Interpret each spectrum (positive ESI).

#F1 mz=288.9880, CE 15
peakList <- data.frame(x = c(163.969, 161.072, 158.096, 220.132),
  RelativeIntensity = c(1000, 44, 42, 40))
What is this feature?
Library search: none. Tentative formulas, best first: C10H4F3N2O3S+ 0.76. Top candidate: [M+H]+ of C10H3F3N2O3S. Observed at 8.3 min.

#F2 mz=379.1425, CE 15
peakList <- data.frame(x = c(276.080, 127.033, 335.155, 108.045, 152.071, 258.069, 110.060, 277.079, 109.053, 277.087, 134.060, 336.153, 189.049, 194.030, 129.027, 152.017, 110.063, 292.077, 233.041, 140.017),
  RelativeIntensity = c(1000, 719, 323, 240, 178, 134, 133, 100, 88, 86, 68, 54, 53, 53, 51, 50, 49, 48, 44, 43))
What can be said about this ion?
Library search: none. No formula scored well. Neutral losses: CO2 to 335.155. Small ions: 108.045 C6H6NO+. Observed at 8.1 min.

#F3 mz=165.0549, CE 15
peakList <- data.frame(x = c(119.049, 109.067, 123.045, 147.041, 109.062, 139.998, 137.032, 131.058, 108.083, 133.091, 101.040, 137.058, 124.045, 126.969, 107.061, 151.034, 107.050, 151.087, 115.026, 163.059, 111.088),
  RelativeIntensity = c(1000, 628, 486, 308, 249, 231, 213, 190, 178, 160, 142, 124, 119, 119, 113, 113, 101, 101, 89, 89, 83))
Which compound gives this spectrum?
Ion formula C9H9O3+; adduct and structure open. Some main peaks are unassigned, so the spectrum may be mixed. Observed at 8.4 min.

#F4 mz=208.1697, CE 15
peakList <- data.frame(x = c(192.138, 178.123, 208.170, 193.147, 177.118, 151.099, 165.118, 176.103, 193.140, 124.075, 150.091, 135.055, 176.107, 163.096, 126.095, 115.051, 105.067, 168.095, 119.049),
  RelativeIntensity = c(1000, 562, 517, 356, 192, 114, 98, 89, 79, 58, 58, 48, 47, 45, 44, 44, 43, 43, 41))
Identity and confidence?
Ion formula probably C13H22NO+. Estimated probability 0.57. Observed at 8.0 min.
Possible structures for C13H21NO [M+H]+ (probability): CC(C)(C)c1ccc(O)c(C(C)(C)C)n1 (in silico) (13%) | other (87%)
Annotated peaks: 150.091 = C9H12NO+ (loss of C4H10) | 151.099 = C9H13NO+• | 178.123 = C11H16NO+ (loss of C2H6) | 192.138 = C12H18NO+ (loss of CH4) | 193.147 = C12H19NO+• | 208.170 = precursor

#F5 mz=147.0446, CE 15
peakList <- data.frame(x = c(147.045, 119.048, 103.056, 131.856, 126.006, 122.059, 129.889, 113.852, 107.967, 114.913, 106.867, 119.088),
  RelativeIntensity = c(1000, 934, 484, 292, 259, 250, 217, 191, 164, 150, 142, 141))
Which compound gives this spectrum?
Ion formula probably C9H7O2+. This scan alone may not settle the call. Observed at 8.3 min.

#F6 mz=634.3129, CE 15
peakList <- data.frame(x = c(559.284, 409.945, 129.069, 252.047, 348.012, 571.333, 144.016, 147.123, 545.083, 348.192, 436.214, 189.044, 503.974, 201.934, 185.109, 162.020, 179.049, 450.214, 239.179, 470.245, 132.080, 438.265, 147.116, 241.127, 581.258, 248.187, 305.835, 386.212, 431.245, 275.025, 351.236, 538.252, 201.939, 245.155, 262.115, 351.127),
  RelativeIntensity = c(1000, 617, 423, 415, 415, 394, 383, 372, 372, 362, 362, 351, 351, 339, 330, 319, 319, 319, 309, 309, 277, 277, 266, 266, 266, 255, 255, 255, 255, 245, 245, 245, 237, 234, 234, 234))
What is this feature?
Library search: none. No formula scored well. Neutral losses: C2H5NO2 to 559.284. Small ions: 147.116 C11H15+, 129.069 C10H9+. Observed at 8.0 min.

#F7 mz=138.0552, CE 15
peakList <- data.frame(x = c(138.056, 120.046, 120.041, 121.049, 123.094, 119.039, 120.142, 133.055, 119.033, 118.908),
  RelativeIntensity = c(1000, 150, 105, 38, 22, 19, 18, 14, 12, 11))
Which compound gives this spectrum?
Ion formula C7H8NO2+; adduct and structure open. This scan alone may not settle the call. Observed at 8.1 min.

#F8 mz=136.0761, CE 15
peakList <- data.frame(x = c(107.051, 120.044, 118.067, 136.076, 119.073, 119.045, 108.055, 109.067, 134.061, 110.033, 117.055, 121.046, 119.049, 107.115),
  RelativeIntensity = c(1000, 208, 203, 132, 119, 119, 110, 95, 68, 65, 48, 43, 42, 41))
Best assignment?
Ion formula probably C8H10NO+. This scan alone may not settle the call. Some main peaks are unassigned, so the spectrum may be mixed. Observed at 8.3 min.

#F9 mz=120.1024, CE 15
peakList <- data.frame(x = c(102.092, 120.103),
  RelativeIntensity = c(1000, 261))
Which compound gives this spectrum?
Ion formula C5H14NO2+; adduct and structure open. This scan alone may not settle the call. Estimated probability 0.97. Observed at 8.0 min.
Annotated peaks: 102.092 = C5H12NO+ (loss of H2O) | 120.103 = precursor

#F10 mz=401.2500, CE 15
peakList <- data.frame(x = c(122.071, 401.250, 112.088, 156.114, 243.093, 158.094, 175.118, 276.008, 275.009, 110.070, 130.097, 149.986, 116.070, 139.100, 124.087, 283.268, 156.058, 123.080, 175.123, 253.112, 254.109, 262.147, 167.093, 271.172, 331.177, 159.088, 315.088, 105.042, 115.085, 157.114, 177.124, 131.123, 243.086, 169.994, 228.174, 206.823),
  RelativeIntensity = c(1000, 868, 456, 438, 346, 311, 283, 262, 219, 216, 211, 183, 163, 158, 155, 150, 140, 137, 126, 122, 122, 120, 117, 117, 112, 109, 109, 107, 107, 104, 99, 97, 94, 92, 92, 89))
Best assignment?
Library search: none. No formula scored well. Small ions: 130.097 C5H12N3O+, 124.087 C6H10N3+, 122.071 C6H8N3+, 116.070 C5H10NO2+. Observed at 8.4 min.

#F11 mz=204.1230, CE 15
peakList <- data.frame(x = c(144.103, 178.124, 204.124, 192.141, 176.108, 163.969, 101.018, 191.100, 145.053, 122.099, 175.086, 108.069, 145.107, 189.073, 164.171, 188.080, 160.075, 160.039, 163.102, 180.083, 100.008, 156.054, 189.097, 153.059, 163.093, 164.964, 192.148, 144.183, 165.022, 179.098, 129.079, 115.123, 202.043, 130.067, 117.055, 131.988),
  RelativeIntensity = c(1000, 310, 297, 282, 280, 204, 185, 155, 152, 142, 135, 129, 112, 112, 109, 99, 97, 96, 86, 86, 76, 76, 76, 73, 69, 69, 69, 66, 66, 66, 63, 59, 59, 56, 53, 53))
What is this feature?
Ion formula probably C9H18NO4+. Some main peaks are unassigned, so the spectrum may be mixed. Observed at 8.2 min.

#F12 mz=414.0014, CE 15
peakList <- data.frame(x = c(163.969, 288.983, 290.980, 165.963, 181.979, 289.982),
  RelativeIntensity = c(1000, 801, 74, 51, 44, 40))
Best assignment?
Reads as inorganic or metal-containing ion. Estimated probability 0.80. Observed at 8.2 min.

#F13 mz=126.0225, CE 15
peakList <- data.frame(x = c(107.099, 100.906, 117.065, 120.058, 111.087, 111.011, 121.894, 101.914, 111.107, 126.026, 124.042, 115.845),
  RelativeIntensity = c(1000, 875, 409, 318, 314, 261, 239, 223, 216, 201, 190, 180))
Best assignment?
Ion formula probably C2H8NO3S+. This scan alone may not settle the call. Some main peaks are unassigned, so the spectrum may be mixed. Observed at 8.4 min.

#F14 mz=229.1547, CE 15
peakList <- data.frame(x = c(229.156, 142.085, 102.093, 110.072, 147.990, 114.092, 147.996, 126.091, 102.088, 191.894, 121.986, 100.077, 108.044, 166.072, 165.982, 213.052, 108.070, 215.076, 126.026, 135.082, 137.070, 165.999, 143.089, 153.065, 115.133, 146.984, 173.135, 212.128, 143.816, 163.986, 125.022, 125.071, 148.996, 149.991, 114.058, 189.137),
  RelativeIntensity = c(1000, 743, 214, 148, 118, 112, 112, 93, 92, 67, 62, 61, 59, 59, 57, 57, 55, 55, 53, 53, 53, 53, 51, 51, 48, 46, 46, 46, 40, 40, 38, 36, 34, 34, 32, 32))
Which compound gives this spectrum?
Ion formula probably C11H21N2O3+. This spectrum alone may not be enough to confirm it. Observed at 8.4 min.

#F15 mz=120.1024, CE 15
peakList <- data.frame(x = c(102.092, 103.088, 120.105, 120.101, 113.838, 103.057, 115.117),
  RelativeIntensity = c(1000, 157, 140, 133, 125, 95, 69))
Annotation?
Ion formula probably C5H14NO2+. This scan alone may not settle the call. Estimated probability 0.87. Observed at 8.4 min.
Annotated peaks: 102.092 = C5H12NO+ (loss of H2O) | 120.101 = precursor

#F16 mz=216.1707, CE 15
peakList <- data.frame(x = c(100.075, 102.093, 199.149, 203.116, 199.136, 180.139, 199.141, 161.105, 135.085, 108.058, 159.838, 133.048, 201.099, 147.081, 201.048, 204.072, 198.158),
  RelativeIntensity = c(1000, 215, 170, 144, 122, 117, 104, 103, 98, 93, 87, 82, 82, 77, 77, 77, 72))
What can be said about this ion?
Ion formula probably C10H22N3O2+. This scan alone may not settle the call. Estimated probability 0.81. Observed at 8.0 min.
Annotated peaks: 100.075 = C5H10NO+ | 102.093 = C5H12NO+

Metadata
Instrument: Waters SYNAPT G2-S
